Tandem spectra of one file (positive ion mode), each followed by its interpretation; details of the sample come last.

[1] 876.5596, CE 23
large (> 30 %): 202.077 184.074 [C5H15NO4P+] 599.502 [C39H67O4+]. medium (10–30 %): 98.921.
-> Ion formula probably C45H83NO13P+. This scan alone may not settle the call. Estimated probability 0.72. Observed at 380 s.

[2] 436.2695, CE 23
large (> 30 %): 202.078 [C16H10+•]. medium (10–30 %): 77.997 [C4NO+] 55.895 271.198 137.024 [C7H5O3+].
-> Ion formula probably C24H38NO6+. Estimated probability 0.61. Observed at 382 s.

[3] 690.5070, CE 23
large (> 30 %): 184.073 [C5H15NO4P+]. medium (10–30 %): 690.506 [C37H73NO8P+ precursor]. small (≤ 10 %): 202.078.
-> Ion C37H73NO8P+, likely [M+H]+ of C37H72NO8P; structure open. Estimated probability 0.90. Observed at 382 s.

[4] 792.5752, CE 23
large (> 30 %): 184.073 [C5H15NO4P+]. medium (10–30 %): 202.078 665.472. small (≤ 10 %): 724.547 [C38H79NO9P+ loss of C4H4O] 339.290 [C21H39O3+] 593.302 107.916 175.864 186.080 115.043 457.194 101.867.
-> Ion C42H83NO10P+, likely [M+H]+ of C42H82NO10P; structure open. Estimated probability 0.71. Observed at 388 s.

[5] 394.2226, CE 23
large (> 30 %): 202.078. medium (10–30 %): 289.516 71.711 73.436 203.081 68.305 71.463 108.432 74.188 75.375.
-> Ion formula probably C21H32NO6+. This scan alone may not settle the call. Observed at 381 s.

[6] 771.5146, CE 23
large (> 30 %): 445.232 [C20H39NaO7P+] 447.248 [C20H41NaO7P+] 459.248 [C21H41NaO7P+] 433.232 [C19H39NaO7P+] 771.514 [C40H77NaO10P+ precursor]. medium (10–30 %): 327.289 [C20H39O3+] 120.966 325.274 [C20H37O3+]. small (≤ 10 %): 313.274 [C19H37O3+] 339.290 [C21H39O3+] 202.078 184.073 461.265 446.236 347.255 195.003 349.271 448.251 460.250 407.708 194.172 415.223.
-> Ion formula probably C40H77NaO10P+. Observed at 384 s.

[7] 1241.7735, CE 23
large (> 30 %): 534.524 204.087 [C8H14NO5+]. medium (10–30 %): 264.268 [C18H34N+] 1020.683 [C53H98NO17+] 858.629 [C47H88NO12+] 516.513 [C35H66NO+] 696.577. small (≤ 10 %): 186.076 [C8H12NO4+] 1223.761 [C61H111N2O22+ loss of H2O] 202.077 535.529 366.142 518.527 1021.690 504.515 1008.850 282.281 517.521 203.081 711.351 683.209 1061.723.
-> The ion is C61H113N2O23+. Estimated probability 0.91. Observed at 384 s.

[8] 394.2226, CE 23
large (> 30 %): 202.078 [C16H10+•]. medium (10–30 %): 390.235 167.956 195.158 139.002.
-> Ion formula probably C21H32NO6+. This scan alone may not settle the call. Estimated probability 0.82. Observed at 391 s.

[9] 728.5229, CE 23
large (> 30 %): 184.073 [C5H15NO4P+]. medium (10–30 %): 728.520 [C40H75NO8P+ precursor]. small (≤ 10 %): 202.078 669.437.
-> Ion C40H75NO8P+, likely [M+H]+ of C40H74NO8P; structure open. Class: Glycerophospholipids. Estimated probability 0.87. Observed at 392 s.

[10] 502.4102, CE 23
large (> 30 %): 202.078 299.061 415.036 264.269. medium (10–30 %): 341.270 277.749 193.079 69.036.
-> Likely siloxane background ion. This scan alone may not settle the call. Estimated probability 0.93. Observed at 384 s.

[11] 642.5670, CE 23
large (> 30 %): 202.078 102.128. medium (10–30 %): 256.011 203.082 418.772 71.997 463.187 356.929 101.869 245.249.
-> Ion formula probably C38H76NO6+. This scan alone may not settle the call. Observed at 385 s.

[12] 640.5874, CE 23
large (> 30 %): 640.587 [C39H78NO5+ precursor] 283.263 [C18H35O2+]. small (≤ 10 %): 202.077 255.232 [C16H31O2+] 311.294 [C20H39O2+] 499.091 413.894 76.108 156.175 228.845 516.472 620.489.
-> Ion formula probably C39H78NO5+. Observed at 391 s.

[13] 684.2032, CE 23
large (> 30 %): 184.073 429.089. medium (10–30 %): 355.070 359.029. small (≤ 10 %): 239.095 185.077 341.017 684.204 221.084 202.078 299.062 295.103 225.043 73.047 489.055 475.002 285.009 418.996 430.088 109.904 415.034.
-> Likely siloxane background ion. Estimated probability 0.95. The spectrum may be mixed. Observed at 387 s.

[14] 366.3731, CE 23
large (> 30 %): 366.373 [C24H48NO+ precursor]. medium (10–30 %): 349.347 [C24H45O+ loss of NH3]. small (≤ 10 %): 331.336 [C24H43+ loss of H2O + NH3] 97.101 [C7H13+] 83.085 [C6H11+] 111.117 [C8H15+] 57.070 [C4H9+] 128.107 [C7H14NO+] 95.085 [C7H11+] 135.117 [C10H15+] 202.078 156.138 [C9H18NO+] 81.070 [C6H9+] 125.133 [C9H17+] 123.117 [C9H15+] 226.217 [C14H28NO+ loss of C10H20] 149.132 [C11H17+] 163.148 [C12H19+] 254.248 [C16H32NO+ loss of C8H16] 296.295 [C19H38NO+ loss of C5H10] 198.186 [C12H24NO+ loss of C12H24] 142.122 [C8H16NO+].
-> A weak lead: FA 24:1 amide, C24H47NO, [M+H]+. Estimated probability 0.53. Observed at 389 s.

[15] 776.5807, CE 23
large (> 30 %): 184.073 [C5H15NO4P+] 776.583 [C42H83NO9P+ precursor]. small (≤ 10 %): 202.078 340.295 447.250 339.290 445.235 450.266 452.281 758.573 185.077 275.158 522.354 92.032 591.532 273.250 202.068 309.070 685.461 200.990.
-> Probably PC 34:1;O, C42H82NO9P, as [M+H]+. Estimated probability 0.71. The spectrum may be mixed. Observed at 389 s.

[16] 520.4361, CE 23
large (> 30 %): 264.269 [C18H34N+] 202.078. medium (10–30 %): 282.278 [C18H36NO+] 244.811 254.844 308.308.
-> Ion formula probably C32H58NO4+. Estimated probability 0.87. Observed at 383 s.

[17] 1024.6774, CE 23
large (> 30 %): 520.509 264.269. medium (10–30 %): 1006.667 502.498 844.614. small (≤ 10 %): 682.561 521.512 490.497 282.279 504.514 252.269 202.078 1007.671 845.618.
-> The ion is C52H98NO18+. Some main peaks are unassigned, so the spectrum may be mixed. Observed at 382 s.

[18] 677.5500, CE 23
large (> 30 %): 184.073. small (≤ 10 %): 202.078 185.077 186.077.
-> Probably SM 32:1;O2, C37H75N2O6P, as [M+H]+. The selected precursor is its M+2 isotope peak. Estimated probability 0.72. Observed at 384 s.

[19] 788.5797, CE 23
large (> 30 %): 184.073 [C5H15NO4P+] 788.582 [C43H83NO9P+ precursor]. medium (10–30 %): 464.279 450.264 445.231 459.248. small (≤ 10 %): 202.078 770.567 603.535 120.966 369.892 261.780 328.820 157.111 504.344 318.294 695.395 224.772 575.449.
-> Ion formula probably C43H83NO9P+. Observed at 383 s.

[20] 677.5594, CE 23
large (> 30 %): 184.073 [C5H15NO4P+]. small (≤ 10 %): 677.560 [C37H78N2O6P+ precursor].
-> Probably SM 32:0;O2, C37H77N2O6P, as [M+H]+. This scan alone may not settle the call. Estimated probability 0.77. Observed at 391 s.

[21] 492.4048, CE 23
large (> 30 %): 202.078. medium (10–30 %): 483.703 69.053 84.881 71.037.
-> Ion formula probably C30H54NO4+. This scan alone may not settle the call. Observed at 390 s.

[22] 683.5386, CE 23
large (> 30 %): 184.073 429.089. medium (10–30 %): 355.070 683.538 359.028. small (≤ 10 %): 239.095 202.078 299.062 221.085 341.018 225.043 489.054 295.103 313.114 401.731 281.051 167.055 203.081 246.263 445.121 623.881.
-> Likely siloxane background ion. Estimated probability 0.95. The spectrum may be mixed. Observed at 386 s.

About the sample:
Sample origin: Homo sapiens
Instrument: Thermo Orbitrap Exploris 240
Material: cultured fibroblast cells
Strain: HFF-hTERT fibroblasts
Time: 72 hours post infection
Treatment: HCMV infection (TB40/E-GFP)
Run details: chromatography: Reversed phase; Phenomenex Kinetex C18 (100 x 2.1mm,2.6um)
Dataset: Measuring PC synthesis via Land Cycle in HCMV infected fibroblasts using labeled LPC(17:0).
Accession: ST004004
